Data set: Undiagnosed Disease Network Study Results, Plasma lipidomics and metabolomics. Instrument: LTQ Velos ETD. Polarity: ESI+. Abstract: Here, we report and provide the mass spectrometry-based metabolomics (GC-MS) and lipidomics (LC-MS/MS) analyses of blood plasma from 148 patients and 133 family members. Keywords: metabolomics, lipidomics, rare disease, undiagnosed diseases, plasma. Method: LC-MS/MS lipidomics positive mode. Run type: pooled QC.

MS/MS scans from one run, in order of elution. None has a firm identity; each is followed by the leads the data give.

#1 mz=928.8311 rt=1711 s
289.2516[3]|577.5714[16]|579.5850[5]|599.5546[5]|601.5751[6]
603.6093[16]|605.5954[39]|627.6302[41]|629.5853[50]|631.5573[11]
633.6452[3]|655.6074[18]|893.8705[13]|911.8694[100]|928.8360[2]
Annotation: Tentative composition C59H110NO6+.

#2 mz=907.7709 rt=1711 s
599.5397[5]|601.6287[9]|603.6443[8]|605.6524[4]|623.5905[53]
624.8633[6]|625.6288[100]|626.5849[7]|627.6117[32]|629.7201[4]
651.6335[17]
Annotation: The ion is C57H104NaO6+. A better scan would help confirm this.

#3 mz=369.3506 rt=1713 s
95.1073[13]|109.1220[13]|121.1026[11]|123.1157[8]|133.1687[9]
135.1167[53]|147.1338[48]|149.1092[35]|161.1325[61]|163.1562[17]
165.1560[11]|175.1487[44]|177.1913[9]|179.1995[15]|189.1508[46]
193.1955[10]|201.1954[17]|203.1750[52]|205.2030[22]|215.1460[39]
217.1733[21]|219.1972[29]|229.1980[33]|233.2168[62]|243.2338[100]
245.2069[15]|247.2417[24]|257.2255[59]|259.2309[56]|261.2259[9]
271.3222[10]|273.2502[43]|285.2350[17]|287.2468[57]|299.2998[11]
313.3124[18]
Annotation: Tentative composition C27H45+. A better scan would help confirm this. Some main peaks are unassigned, so the spectrum may be mixed.

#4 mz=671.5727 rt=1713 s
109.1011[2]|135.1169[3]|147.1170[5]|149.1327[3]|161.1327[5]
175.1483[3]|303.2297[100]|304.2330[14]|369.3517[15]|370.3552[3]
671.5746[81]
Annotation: A weak lead: CE 18:2, C45H76O2, [M+Na]+. Estimated probability 0.57.
Peak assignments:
  147.1170: C11H15+
  161.1327: C12H17+
  303.2297: C18H32NaO2+
  369.3517: C27H45+
  671.5746: C45H76NaO2+ precursor

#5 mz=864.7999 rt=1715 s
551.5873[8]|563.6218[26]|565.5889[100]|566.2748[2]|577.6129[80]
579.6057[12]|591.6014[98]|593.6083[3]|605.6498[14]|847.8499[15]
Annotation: The ion is C54H106NO6+. A better scan would help confirm this.

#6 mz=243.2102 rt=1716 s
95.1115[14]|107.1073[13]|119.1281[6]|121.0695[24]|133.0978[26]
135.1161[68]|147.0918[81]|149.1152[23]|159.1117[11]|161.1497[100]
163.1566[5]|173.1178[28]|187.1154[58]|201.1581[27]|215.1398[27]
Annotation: The ion is C18H27+. A better scan would help confirm this. Some main peaks are unassigned, so the spectrum may be mixed.

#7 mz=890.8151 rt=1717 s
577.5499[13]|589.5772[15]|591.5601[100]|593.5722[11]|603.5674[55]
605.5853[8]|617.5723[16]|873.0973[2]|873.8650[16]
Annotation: Tentative composition C56H108NO6+. Estimated probability 0.79.
Peak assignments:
  605.5853: C40H77O3+
  617.5723: C37H77O6+

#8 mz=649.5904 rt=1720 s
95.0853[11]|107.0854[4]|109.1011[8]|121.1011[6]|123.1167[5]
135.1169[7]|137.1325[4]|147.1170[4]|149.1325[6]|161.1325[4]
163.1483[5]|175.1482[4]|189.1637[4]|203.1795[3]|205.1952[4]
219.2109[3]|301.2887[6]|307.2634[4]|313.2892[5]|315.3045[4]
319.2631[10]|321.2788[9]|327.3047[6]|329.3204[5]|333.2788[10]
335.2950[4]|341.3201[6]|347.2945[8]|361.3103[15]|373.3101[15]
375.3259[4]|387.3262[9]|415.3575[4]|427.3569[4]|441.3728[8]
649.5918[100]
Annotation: Tentative composition C45H77O2+. Estimated probability 0.77.
Peak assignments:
  95.0853: C7H11+
  107.0854: C8H11+
  109.1011: C8H13+
  121.1011: C9H13+
  123.1167: C9H15+
  135.1169: C10H15+
  137.1325: C10H17+
  147.1170: C11H15+
  149.1325: C11H17+
  161.1325: C12H17+
  163.1483: C12H19+
  175.1482: C13H19+
  189.1637: C14H21+
  203.1795: C15H23+
  205.1952: C15H25+
  219.2109: C16H27+
  301.2887: C22H37+
  307.2634: C20H35O2+
  313.2892: C23H37+
  315.3045: C23H39+
  319.2631: C21H35O2+
  321.2788: C21H37O2+
  327.3047: C24H39+
  329.3204: C24H41+
  333.2788: C22H37O2+
  335.2950: C22H39O2+
  341.3201: C25H41+
  347.2945: C23H39O2+
  361.3103: C24H41O2+
  373.3101: C25H41O2+
  375.3259: C25H43O2+
  387.3262: C26H43O2+
  415.3575: C28H47O2+
  427.3569: C29H47O2+
  441.3728: C30H49O2+
  649.5918: C45H77O2+ precursor

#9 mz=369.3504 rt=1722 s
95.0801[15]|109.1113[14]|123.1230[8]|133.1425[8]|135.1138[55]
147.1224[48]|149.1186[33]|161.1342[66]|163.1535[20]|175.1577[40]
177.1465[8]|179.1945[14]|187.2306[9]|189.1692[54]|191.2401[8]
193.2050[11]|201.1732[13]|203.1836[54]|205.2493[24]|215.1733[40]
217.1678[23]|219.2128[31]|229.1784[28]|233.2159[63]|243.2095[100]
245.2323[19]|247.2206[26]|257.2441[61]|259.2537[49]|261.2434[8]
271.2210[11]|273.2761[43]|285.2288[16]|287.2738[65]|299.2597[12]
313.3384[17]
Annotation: Tentative composition C27H45+. A better scan would help confirm this. Some main peaks are unassigned, so the spectrum may be mixed.

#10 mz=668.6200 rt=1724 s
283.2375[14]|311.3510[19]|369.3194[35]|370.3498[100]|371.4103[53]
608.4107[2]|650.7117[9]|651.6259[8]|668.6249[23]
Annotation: Tentative composition C41H82NO5+. A better scan would help confirm this.

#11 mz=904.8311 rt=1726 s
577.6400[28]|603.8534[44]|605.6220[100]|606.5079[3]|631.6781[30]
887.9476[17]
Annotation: Tentative composition C57H110NO6+. A better scan would help confirm this.

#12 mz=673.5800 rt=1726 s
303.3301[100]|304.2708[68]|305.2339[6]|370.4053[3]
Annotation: Tentative composition C45H76NaO2+. What was isolated is the M+2 isotope of that ion.

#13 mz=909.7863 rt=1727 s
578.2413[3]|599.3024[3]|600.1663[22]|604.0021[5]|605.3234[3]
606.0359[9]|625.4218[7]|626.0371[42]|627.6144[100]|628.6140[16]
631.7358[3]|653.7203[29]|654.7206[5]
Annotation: The ion is C57H106NaO6+. A better scan would help confirm this. Some main peaks are unassigned, so the spectrum may be mixed.

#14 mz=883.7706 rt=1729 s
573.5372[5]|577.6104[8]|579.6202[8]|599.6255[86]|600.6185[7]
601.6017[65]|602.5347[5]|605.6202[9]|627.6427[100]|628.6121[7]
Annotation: The ion is C55H104NaO6+. A better scan would help confirm this.

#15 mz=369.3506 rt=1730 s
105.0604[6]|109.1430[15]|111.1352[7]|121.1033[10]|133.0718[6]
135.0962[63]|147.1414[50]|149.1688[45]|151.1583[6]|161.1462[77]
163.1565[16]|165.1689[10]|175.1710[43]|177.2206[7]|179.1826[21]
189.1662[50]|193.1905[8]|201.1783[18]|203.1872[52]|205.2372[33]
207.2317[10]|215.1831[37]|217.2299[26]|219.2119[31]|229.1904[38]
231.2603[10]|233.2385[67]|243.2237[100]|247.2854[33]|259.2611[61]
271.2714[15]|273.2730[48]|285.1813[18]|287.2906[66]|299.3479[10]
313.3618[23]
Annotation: Tentative composition C27H45+. A better scan would help confirm this. Some main peaks are unassigned, so the spectrum may be mixed.

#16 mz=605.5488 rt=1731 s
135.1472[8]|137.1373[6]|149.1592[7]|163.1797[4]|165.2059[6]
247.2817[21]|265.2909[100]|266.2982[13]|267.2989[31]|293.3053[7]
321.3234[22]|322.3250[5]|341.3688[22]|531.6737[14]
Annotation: The ion is C39H73O4+. A better scan would help confirm this.
